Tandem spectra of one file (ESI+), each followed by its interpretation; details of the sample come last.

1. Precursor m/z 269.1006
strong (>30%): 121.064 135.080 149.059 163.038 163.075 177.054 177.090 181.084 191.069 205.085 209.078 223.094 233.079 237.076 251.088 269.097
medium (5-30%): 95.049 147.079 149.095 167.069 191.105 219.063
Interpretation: Mass differences fit CH4O to 237.076, 2 H2O to 233.079, CH2O2 + H2O to 205.085. Low-mass fragments fit 149.095 C10H13O+, 147.079 C10H11O+, 135.080 C9H11O+, 121.064 C8H9O+, 95.049 C6H7O+. No formula scored well. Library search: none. Retention 3.0 min.

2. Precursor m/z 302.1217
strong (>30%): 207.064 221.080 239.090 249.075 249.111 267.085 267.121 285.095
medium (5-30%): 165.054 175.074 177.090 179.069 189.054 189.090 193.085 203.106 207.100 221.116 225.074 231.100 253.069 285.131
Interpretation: Best ion formula, uncertain: C13H20NO7+. Confidence 0.67. Retention 3.0 min.
Fragment ions: 165.054 C9H9O3+; 175.074 C11H11O2+; 177.090 C11H13O2+; 179.069 C10H11O3+; 189.054 C11H9O3+; 189.090 C12H13O2+; 193.085 C11H13O3+; 207.064 C11H11O4+; 221.080 C12H13O4+; 225.074 C11H13O5+; 239.090 C12H15O5+; 249.075 C13H13O5+; 253.069 C12H13O6+; 267.085 C13H15O6+; 285.095 C13H17O7+

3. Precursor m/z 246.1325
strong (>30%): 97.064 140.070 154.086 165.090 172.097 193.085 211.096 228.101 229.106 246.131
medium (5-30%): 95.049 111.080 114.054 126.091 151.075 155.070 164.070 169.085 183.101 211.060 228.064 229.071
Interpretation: Mass differences fit NH3 to 229.106, H2O + NH3 to 211.096, C3H9NO2 to 155.070. Tentative formulas, best first: C11H20NO5+ (82% of fragment height). Top candidate: [M+H]+ of C11H19NO5. Assuming C11H20NO5+: fragments: 229.106 C11H17O5+, 211.096 C11H15O4+, 193.085 C11H13O3+, 183.101 C10H15O3+, 172.097 C8H14NO3+, 169.085 C9H13O3+, 165.090 C10H13O2+, 164.070 C9H10NO2+, 155.070 C8H11O3+, 154.086 C8H12NO2+, 151.075 C9H11O2+, 140.070 C7H10NO2+, 126.091 C7H12NO+, 114.054 C5H8NO2+, 111.080 C7H11O+, 97.064 C6H9O+, 95.049 C6H7O+. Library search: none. Retention 3.1 min.

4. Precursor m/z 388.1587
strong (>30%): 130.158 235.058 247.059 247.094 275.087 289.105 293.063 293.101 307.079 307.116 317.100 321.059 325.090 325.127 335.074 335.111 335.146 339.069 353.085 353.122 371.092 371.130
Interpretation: Reads as metal adduct ion. Confidence 0.63. Retention 3.1 min.

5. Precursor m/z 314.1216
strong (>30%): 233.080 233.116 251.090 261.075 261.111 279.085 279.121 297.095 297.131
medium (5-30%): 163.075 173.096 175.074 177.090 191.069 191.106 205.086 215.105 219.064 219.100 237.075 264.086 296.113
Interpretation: Best ion formula, uncertain: C14H20NO7+. A better scan would help confirm this. Confidence 0.68. Retention 3.1 min.
Fragment ions: 163.075 C10H11O2+; 173.096 C12H13O+; 175.074 C11H11O2+; 177.090 C11H13O2+; 191.069 C11H11O3+; 191.106 C12H15O2+; 205.086 C12H13O3+; 219.064 C12H11O4+; 219.100 C13H15O3+; 233.080 C13H13O4+; 237.075 C12H13O5+; 251.090 C13H15O5+; 261.075 C14H13O5+; 264.086 C13H14NO5+; 279.085 C14H15O6+; 297.095 C14H17O7+

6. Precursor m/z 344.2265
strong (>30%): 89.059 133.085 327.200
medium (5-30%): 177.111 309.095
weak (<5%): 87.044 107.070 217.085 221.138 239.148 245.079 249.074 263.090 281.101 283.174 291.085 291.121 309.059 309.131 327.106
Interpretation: Likely heptaethylene glycol, OCCOCCOCCOCCOCCOCCOCCO or a close isomer (C14H30O8, [M+NH4]+). Confidence 0.89. Retention 3.1 min.
Chance of each structure for C14H30O8 [M+NH4]+: heptaethylene glycol, OCCOCCOCCOCCOCCOCCOCCO, p=14%; none of these, p=86%
Fragment ions: 89.059 C4H9O2+; 133.085 C6H13O3+; 177.111 C8H17O4+; 327.200 C14H31O8+

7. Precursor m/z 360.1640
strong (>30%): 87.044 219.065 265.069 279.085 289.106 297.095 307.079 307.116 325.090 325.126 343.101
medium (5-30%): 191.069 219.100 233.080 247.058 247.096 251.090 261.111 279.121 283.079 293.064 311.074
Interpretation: Likely formula C16H22O8 ([M+NH4]+, ion C16H26NO8+). Confidence 0.94. Retention 3.1 min.
Fragment ions: 87.044 C4H7O2+; 191.069 C11H11O3+; 219.100 C13H15O3+; 233.080 C13H13O4+; 247.058 C13H11O5+; 247.096 C14H15O4+; 251.090 C13H15O5+; 261.111 C15H17O4+; 265.069 C13H13O6+; 279.085 C14H15O6+; 279.121 C15H19O5+; 283.079 C13H15O7+; 289.106 C16H17O5+; 297.095 C14H17O7+; 307.116 C16H19O6+; 325.126 C16H21O7+

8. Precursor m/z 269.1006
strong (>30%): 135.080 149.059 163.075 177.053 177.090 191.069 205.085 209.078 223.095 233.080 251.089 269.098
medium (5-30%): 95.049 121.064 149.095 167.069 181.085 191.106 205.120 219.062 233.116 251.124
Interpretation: Mass differences fit H2O to 251.089, 2 H2O to 233.080, CH2O2 to 223.095, CH2O2 + H2O to 205.085. Low-mass fragments fit 149.095 C10H13O+, 135.080 C9H11O+, 121.064 C8H9O+, 95.049 C6H7O+. No formula scored well. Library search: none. Retention 3.2 min.

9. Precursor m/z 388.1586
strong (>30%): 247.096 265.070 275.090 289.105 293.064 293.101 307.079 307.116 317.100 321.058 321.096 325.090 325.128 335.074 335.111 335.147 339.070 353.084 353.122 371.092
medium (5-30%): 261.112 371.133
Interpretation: Reads as metal adduct ion. Confidence 0.63. Retention 3.2 min.

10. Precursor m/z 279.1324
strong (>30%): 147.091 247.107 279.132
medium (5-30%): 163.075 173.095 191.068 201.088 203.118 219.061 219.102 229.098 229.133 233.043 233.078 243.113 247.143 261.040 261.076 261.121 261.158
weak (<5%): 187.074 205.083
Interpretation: Likely calcium adduct ion: CaC8H23N4O4+. Confidence 0.57. Retention 3.2 min.

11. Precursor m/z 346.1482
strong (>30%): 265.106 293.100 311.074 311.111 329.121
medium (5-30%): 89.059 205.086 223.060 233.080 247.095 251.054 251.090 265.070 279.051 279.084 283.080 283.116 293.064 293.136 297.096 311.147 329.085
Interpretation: Reads as metal adduct ion. Confidence 0.63. Retention 3.2 min.

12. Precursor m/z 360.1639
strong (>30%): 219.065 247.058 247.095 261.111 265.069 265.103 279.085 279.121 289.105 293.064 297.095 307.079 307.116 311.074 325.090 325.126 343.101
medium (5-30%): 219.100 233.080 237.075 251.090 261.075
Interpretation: Likely formula C16H22O8 ([M+NH4]+, ion C16H26NO8+). Confidence 0.83. Retention 3.2 min.
Fragment ions: 219.100 C13H15O3+; 233.080 C13H13O4+; 247.058 C13H11O5+; 247.095 C14H15O4+; 251.090 C13H15O5+; 261.075 C14H13O5+; 261.111 C15H17O4+; 265.069 C13H13O6+; 279.085 C14H15O6+; 279.121 C15H19O5+; 289.105 C16H17O5+; 297.095 C14H17O7+; 307.116 C16H19O6+; 325.126 C16H21O7+

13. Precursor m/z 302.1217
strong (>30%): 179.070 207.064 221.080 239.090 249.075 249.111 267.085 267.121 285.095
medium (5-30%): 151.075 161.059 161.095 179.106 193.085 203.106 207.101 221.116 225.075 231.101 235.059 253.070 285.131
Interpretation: Best ion formula, uncertain: C13H20NO7+. Confidence 0.67. Retention 3.2 min.
Fragment ions: 151.075 C9H11O2+; 161.059 C10H9O2+; 161.095 C11H13O+; 179.070 C10H11O3+; 179.106 C11H15O2+; 193.085 C11H13O3+; 207.064 C11H11O4+; 207.101 C12H15O3+; 221.080 C12H13O4+; 225.075 C11H13O5+; 235.059 C12H11O5+; 239.090 C12H15O5+; 249.075 C13H13O5+; 253.070 C12H13O6+; 267.085 C13H15O6+; 285.095 C13H17O7+

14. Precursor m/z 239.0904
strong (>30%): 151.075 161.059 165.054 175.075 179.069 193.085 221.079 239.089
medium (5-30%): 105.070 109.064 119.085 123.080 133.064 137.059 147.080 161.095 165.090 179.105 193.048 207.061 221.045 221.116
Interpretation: Likely formula C12H14O5 ([M+H]+, ion C12H15O5+). Confidence 0.83. Retention 3.2 min.
Fragment ions: 105.070 C8H9+; 109.064 C7H9O+; 119.085 C9H11+; 123.080 C8H11O+; 133.064 C9H9O+; 137.059 C8H9O2+; 147.080 C10H11O+; 151.075 C9H11O2+; 161.059 C10H9O2+; 161.095 C11H13O+; 165.054 C9H9O3+; 165.090 C10H13O2+; 175.075 C11H11O2+; 179.069 C10H11O3+; 193.048 C10H9O4+; 193.085 C11H13O3+; 221.079 C12H13O4+; 239.089 C12H15O5+ precursor

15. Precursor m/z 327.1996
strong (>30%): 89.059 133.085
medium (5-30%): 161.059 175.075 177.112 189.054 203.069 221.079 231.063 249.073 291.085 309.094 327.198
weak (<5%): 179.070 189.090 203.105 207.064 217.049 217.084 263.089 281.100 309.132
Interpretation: Tentatively heptaethylene glycol, OCCOCCOCCOCCOCCOCCOCCO or a related isomer (C14H30O8, [M+H]+). Confidence 0.67. Retention 3.3 min.
Chance of each structure for C14H30O8 [M+H]+: heptaethylene glycol, OCCOCCOCCOCCOCCOCCOCCO, p=13%; none of these, p=87%
Fragment ions: 89.059 C4H9O2+; 133.085 C6H13O3+; 161.059 C10H9O2+; 175.075 C11H11O2+; 177.112 C8H17O4+; 179.070 C10H11O3+; 327.198 C14H31O8+ precursor

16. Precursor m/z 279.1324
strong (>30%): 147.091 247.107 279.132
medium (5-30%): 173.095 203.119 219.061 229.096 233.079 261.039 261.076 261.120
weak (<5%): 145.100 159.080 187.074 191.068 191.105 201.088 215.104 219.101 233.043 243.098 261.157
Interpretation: [M+H]+ of C14H18N2O4, probably alpha-ribazole, Cc1cc2ncn(C3OC(CO)C(O)C3O)c2cc1C. A better scan would help confirm this. Confidence 0.74. Retention 3.3 min.
Chance of each structure for C14H18N2O4 [M+H]+: alpha-ribazole, Cc1cc2ncn(C3OC(CO)C(O)C3O)c2cc1C, p=74%; none of these, p=26%
Fragment ions: 147.091 C9H11N2+ (*n1cnc2cc(C)c(C)cc21); 159.080 C11H11O+; 173.095 C12H13O+; 219.101 C13H15O3+; 229.096 C13H13N2O2+; 247.107 C13H15N2O3+; 279.132 C14H19N2O4+ precursor

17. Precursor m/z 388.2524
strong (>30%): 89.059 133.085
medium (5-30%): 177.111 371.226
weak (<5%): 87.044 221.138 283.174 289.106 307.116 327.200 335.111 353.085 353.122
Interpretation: [M+NH4]+ of C16H34O9, probably Octaethylene glycol, OCCOCCOCCOCCOCCOCCOCCOCCO. Likely class: Organooxygen compounds. Confidence 0.89. Retention 3.3 min.
Chance of each structure for C16H34O9 [M+NH4]+: Octaethylene glycol, OCCOCCOCCOCCOCCOCCOCCOCCO, p=89%; none of these, p=11%
Fragment ions: 87.044 C4H7O2+; 89.059 C4H9O2+ (*CCOCCO); 133.085 C6H13O3+ (*CCOCCOCCO); 177.111 C8H17O4+ (*CCOCCOCCOCCO); 371.226 C16H35O9+

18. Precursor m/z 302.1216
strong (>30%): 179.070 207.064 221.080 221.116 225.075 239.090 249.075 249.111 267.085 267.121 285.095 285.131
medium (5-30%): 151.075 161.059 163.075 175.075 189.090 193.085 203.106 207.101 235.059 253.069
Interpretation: Best ion formula, uncertain: C13H20NO7+. Confidence 0.67. Retention 3.3 min.
Fragment ions: 151.075 C9H11O2+; 161.059 C10H9O2+; 163.075 C10H11O2+; 175.075 C11H11O2+; 179.070 C10H11O3+; 189.090 C12H13O2+; 193.085 C11H13O3+; 207.064 C11H11O4+; 207.101 C12H15O3+; 221.080 C12H13O4+; 225.075 C11H13O5+; 235.059 C12H11O5+; 239.090 C12H15O5+; 249.075 C13H13O5+; 253.069 C12H13O6+; 267.085 C13H15O6+; 285.095 C13H17O7+

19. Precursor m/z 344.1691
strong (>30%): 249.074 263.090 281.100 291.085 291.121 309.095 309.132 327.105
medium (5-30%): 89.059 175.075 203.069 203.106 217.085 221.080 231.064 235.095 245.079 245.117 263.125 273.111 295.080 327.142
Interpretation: Likely formula C16H22O7 ([M+NH4]+, ion C16H26NO7+). Confidence 0.97. Retention 3.4 min.
Fragment ions: 89.059 C4H9O2+; 175.075 C11H11O2+; 203.106 C13H15O2+; 217.085 C13H13O3+; 231.064 C13H11O4+; 235.095 C13H15O4+; 245.079 C14H13O4+; 245.117 C15H17O3+; 249.074 C13H13O5+; 263.090 C14H15O5+; 273.111 C16H17O4+; 281.100 C14H17O6+; 291.121 C16H19O5+; 309.132 C16H21O6+; 327.142 C16H23O7+

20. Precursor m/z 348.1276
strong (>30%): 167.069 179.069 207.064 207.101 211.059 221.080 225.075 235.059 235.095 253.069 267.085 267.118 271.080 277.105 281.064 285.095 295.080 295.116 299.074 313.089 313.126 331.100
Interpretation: Likely formula C14H18O9 ([M+NH4]+, ion C14H22NO9+). Confidence 0.98. Retention 3.4 min.
Fragment ions: 167.069 C9H11O3+; 179.069 C10H11O3+; 207.064 C11H11O4+; 207.101 C12H15O3+; 211.059 C10H11O5+; 221.080 C12H13O4+; 225.075 C11H13O5+; 235.059 C12H11O5+; 235.095 C13H15O4+; 253.069 C12H13O6+; 267.085 C13H15O6+; 271.080 C12H15O7+; 281.064 C13H13O7+; 285.095 C13H17O7+; 295.080 C14H15O7+; 299.074 C13H15O8+

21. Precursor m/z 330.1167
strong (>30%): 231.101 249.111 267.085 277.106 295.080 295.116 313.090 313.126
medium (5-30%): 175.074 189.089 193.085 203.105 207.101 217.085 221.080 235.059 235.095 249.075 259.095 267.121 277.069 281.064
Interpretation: Likely formula C14H16O8 ([M+NH4]+, ion C14H20NO8+). Confidence 0.93. Retention 3.4 min.
Fragment ions: 175.074 C11H11O2+; 189.089 C12H13O2+; 193.085 C11H13O3+; 203.105 C13H15O2+; 207.101 C12H15O3+; 217.085 C13H13O3+; 221.080 C12H13O4+; 235.059 C12H11O5+; 235.095 C13H15O4+; 249.075 C13H13O5+; 267.085 C13H15O6+; 277.069 C14H13O6+; 281.064 C13H13O7+; 295.080 C14H15O7+; 313.090 C14H17O8+

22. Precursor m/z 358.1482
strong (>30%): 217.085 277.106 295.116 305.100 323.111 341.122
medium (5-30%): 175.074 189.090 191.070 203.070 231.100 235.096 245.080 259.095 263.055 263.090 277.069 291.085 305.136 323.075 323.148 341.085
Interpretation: Reads as metal adduct ion. Confidence 0.61. Retention 3.4 min.

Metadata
Source given for the study: environmental samples
Instrument: Q Exactive
Method: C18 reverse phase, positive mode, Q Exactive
Extract: solid phase extraction (PPL), methanol
Material: soil dissolved organic matter
Project: Soil DOM
Tags: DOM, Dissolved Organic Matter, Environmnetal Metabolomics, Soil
